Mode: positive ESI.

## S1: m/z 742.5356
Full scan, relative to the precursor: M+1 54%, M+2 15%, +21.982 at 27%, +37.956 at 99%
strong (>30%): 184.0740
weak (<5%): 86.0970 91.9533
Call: Ion formula probably C41H77NO8P+. Observed at 450 s. Collision energy 27.5.
Annotated peaks: 86.0970: C5H12N+; 184.0740: C5H15NO4P+

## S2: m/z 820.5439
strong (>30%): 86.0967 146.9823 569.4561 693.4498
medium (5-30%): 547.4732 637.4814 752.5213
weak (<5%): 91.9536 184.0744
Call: Ion formula probably C44H80NNaO9P+. Another ion of the same compound would help confirm this. The spectrum may be mixed. Observed at 450 s. Collision energy 27.5.
Annotated peaks: 86.0967: C5H12N+; 146.9823: C2H5NaO4P+

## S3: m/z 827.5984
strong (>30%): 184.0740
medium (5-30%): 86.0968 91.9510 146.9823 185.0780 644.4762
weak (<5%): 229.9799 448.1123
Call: Probably PC 38:4;O, C46H84NO9P, as [M+H]+. The selected precursor is its M+1 isotope peak. The spectrum may be mixed. Observed at 450 s. Collision energy 27.5.

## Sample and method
Sample origin: Mus musculus
Mass spectrometer: Thermo Q Exactive Orbitrap
Material: blood plasma
Medium: linoleic acid-enriched diet
Treatment: dimethyl fumarate
Sample metadata: chromatography: Reversed phase; Thermo Acclaim C30 (150 x 2.1mm,3um); diet: LA; sample source: Plasma
Project: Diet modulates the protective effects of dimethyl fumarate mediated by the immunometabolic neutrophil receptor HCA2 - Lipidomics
